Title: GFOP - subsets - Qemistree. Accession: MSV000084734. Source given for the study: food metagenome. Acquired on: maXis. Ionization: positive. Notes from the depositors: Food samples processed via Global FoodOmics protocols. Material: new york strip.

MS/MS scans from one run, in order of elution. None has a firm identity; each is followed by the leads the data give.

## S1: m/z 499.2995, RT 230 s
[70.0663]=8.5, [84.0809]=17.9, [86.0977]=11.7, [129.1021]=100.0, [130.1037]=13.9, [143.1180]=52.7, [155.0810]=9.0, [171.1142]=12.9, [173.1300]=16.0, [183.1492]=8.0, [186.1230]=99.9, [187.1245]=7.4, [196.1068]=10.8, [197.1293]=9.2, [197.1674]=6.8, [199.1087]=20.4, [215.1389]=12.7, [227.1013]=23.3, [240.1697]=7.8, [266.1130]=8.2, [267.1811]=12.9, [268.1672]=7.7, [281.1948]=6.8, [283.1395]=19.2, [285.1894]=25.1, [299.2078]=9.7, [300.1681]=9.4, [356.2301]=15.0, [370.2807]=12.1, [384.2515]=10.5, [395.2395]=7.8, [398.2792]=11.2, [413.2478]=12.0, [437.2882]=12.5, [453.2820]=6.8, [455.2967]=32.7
Small ions: 143.1180 C7H15N2O+, 84.0809 C5H10N+.

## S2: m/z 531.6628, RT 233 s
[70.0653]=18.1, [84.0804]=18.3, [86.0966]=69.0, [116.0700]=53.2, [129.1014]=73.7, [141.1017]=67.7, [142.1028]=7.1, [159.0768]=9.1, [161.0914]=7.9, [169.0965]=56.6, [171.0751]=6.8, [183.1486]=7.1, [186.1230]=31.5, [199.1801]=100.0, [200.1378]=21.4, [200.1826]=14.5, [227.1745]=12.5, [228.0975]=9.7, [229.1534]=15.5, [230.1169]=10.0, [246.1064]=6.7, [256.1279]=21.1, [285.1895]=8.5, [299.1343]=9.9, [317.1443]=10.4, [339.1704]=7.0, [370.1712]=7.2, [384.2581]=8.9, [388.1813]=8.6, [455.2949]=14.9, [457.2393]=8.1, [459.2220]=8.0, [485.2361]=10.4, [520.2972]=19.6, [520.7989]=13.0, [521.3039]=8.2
Small ions: 161.0914 C6H13N2O3+, 116.0700 C5H10NO2+, 86.0966 C5H12N+, 84.0804 C5H10N+, 70.0653 C4H8N+.

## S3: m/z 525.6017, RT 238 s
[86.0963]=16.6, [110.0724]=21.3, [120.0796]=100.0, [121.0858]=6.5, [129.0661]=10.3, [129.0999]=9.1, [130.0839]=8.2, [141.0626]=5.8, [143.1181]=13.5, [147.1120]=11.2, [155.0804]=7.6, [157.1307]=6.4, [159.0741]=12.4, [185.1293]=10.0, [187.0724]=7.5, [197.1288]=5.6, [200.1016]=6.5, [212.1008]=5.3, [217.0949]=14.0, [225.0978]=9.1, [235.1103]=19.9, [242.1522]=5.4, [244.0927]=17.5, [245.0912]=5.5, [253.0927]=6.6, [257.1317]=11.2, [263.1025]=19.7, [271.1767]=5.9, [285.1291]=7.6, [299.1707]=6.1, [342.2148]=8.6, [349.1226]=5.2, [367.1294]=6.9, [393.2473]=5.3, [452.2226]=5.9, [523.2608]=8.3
Small ions: 147.1120 C6H15N2O2+, 143.1181 C7H15N2O+, 86.0963 C5H12N+.

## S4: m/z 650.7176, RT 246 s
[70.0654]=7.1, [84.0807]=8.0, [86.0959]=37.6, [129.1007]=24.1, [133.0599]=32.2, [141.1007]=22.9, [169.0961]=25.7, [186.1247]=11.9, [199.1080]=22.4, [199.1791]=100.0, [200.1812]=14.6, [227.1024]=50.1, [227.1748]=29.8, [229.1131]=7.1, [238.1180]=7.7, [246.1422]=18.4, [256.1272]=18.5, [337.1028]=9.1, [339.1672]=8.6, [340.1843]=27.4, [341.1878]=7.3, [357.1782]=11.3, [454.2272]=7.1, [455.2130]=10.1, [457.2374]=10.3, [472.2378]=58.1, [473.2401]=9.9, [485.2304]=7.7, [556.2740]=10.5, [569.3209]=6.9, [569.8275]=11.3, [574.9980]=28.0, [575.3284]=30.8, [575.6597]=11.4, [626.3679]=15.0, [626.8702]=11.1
Small ions: 86.0959 C5H12N+, 84.0807 C5H10N+, 70.0654 C4H8N+.

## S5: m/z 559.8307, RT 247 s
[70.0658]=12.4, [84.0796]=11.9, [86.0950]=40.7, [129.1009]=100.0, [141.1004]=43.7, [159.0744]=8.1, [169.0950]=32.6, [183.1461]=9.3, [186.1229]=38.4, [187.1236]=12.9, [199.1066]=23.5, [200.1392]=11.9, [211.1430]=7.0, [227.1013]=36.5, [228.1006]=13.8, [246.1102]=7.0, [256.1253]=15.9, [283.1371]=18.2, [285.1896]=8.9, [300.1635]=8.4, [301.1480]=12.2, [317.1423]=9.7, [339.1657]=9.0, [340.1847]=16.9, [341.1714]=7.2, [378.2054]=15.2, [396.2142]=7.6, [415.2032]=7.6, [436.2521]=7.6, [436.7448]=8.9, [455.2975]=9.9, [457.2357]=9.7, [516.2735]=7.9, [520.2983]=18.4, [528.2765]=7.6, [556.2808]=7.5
Small ions: 84.0796 C5H10N+, 70.0658 C4H8N+.

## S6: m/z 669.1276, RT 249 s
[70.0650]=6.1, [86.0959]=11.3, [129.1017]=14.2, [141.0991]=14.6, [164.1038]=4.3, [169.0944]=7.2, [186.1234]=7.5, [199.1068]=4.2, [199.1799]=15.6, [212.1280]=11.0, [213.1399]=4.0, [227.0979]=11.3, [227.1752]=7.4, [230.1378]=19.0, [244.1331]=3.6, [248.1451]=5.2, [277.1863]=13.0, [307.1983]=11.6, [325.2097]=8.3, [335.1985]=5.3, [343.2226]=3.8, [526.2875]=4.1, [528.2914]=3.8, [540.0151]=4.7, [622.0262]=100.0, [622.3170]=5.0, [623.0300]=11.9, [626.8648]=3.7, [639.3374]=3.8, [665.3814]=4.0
Small ions: 86.0959 C5H12N+, 70.0650 C4H8N+.

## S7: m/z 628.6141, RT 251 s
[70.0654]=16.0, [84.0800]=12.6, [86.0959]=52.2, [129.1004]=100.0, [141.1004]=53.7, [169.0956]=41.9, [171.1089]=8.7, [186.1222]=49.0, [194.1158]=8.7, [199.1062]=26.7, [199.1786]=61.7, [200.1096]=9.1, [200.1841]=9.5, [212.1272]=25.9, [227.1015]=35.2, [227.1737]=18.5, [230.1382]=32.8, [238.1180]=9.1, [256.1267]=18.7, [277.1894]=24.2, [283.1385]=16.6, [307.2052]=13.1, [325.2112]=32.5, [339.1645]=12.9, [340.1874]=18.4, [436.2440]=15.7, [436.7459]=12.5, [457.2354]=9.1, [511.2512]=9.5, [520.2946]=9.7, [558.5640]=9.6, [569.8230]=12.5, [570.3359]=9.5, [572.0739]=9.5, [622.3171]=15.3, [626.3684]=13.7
Small ions: 86.0959 C5H12N+, 84.0800 C5H10N+, 70.0654 C4H8N+.

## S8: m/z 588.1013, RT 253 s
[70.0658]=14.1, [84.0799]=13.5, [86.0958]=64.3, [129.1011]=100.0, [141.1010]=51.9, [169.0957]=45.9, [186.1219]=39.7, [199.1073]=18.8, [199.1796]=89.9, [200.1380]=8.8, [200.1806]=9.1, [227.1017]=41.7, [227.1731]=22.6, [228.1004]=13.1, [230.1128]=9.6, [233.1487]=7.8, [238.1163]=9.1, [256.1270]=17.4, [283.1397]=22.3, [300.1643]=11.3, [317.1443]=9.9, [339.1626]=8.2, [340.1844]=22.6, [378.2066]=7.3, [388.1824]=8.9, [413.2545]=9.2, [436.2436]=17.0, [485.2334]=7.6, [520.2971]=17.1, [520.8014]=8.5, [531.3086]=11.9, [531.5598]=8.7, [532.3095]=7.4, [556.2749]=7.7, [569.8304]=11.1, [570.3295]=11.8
Small ions: 86.0958 C5H12N+, 84.0799 C5H10N+, 70.0658 C4H8N+.

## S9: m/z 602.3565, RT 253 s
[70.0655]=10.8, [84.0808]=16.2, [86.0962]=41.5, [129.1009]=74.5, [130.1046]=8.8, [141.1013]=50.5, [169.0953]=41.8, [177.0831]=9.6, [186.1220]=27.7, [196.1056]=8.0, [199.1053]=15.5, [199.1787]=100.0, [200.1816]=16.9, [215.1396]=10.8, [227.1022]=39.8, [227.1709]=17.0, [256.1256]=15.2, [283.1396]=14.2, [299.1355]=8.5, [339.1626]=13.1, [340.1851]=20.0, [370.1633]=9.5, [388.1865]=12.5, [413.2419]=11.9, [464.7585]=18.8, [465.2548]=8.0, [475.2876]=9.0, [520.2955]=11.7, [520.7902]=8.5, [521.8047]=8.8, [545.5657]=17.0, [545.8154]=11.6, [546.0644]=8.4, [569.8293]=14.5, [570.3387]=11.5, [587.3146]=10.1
Small ions: 86.0962 C5H12N+, 84.0808 C5H10N+, 70.0655 C4H8N+.

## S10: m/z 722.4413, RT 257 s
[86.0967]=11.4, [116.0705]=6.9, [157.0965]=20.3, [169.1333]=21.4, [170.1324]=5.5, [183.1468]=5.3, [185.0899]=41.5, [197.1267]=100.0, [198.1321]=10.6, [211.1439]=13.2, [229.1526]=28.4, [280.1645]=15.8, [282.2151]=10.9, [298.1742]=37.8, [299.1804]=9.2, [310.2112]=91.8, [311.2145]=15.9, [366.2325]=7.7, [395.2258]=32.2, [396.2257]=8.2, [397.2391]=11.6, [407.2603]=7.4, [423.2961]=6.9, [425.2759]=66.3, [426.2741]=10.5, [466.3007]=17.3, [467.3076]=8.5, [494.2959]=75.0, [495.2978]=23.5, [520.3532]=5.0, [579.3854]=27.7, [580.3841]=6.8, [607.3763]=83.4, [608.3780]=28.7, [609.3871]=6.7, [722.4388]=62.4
Ion C35H60N7O9+, likely [M+H]+ of C35H59N7O9; structure open. Class: Polypeptides. Estimated probability 0.89.
Fragment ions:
  722.4388 = precursor
  607.3763 = C30H51N6O7+
  520.3532 = C32H46N3O3+
  494.2959 = C24H40N5O6+
  426.2741 = C25H36N3O3+
  396.2257 = C23H30N3O3+
  366.2325 = C14H32N5O6+
  310.2112 = C16H28N3O3+
  298.1742 = C14H24N3O4+
  280.1645 = C14H22N3O3+
  211.1439 = C11H19N2O2+
  185.0899 = C6H11N5O2+•
  169.1333 = C9H17N2O+
  157.0965 = C7H13N2O2+
  116.0705 = C5H10NO2+
  86.0967 = C5H12N+

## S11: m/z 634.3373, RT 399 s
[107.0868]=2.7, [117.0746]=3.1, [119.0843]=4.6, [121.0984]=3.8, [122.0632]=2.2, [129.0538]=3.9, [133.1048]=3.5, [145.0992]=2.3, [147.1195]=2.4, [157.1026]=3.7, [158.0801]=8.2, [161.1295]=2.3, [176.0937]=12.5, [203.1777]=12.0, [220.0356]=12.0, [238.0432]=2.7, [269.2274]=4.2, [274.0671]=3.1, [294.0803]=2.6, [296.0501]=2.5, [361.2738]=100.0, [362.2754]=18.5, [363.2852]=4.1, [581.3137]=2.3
Tentative composition C30H53NO11P+. Estimated probability 0.54.
Fragment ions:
  361.2738 = C23H37O3+
  220.0356 = C7H11NO5P+
  203.1777 = C15H23+
  158.0801 = C7H12NO3+
  119.0843 = C9H11+

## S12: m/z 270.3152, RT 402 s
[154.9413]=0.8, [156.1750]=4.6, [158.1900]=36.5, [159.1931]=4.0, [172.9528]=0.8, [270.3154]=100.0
[M]+ of C18H40N, probably Dimethyldioctylammonium, CCCCCCCC[N+](C)(C)CCCCCCCC. Class: Organonitrogen compounds. Estimated probability 0.83.
Fragment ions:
  270.3154 = precursor
  158.1900 = C10H24N+
  156.1750 = C10H22N+
Possible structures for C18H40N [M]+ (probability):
  0.83 Dimethyldioctylammonium, CCCCCCCC[N+](C)(C)CCCCCCCC
  0.17 something else

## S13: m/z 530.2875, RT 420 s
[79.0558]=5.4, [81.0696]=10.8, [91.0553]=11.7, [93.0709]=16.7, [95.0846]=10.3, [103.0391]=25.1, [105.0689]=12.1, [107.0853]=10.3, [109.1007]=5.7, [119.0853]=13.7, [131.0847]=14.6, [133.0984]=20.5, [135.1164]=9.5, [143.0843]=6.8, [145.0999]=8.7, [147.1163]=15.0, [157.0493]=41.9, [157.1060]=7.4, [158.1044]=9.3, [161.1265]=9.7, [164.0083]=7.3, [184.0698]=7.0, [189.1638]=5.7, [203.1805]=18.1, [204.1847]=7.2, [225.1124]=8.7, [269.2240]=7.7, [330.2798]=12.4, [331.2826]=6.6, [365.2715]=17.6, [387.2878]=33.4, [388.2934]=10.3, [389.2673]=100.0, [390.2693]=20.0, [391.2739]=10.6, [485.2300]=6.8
Tentative composition C26H45NO8P+. Estimated probability 0.77.
Fragment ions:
  485.2300 = C24H38O8P+
  389.2673 = C24H37O4+
  387.2878 = C25H39O3+
  365.2715 = C25H35NO+•
  331.2826 = C19H39O4+
  330.2798 = C22H36NO+
  269.2240 = C20H29+
  225.1124 = C12H17O4+
  189.1638 = C14H21+
  157.0493 = C7H9O4+
  147.1163 = C11H15+
  145.0999 = C11H13+
  143.0843 = C11H11+
  135.1164 = C10H15+
  131.0847 = C10H11+
  119.0853 = C9H11+
  109.1007 = C8H13+
  107.0853 = C8H11+
  105.0689 = C8H9+
  103.0391 = C4H7O3+
  95.0846 = C7H11+
  81.0696 = C6H9+

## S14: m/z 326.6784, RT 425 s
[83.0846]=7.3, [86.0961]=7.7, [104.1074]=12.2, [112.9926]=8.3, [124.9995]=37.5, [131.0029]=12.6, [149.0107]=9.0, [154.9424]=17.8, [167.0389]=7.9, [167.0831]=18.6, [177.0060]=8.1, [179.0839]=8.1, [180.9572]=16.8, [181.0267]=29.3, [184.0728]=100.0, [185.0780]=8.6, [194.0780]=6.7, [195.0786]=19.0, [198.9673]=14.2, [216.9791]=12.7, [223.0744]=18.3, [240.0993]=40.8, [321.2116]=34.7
Small ions: 104.1074 C5H14NO+, 86.0961 C5H12N+, 83.0846 C6H11+.

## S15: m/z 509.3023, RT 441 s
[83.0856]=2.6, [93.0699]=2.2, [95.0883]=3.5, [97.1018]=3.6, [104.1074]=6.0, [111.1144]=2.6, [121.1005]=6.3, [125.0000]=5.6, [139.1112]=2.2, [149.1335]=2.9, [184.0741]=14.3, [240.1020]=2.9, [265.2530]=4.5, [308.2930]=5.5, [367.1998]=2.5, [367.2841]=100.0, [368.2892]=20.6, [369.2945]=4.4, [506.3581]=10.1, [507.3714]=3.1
Tentative composition C24H47NO8P+. The selected precursor is its M+1 isotope peak. Estimated probability 0.69.
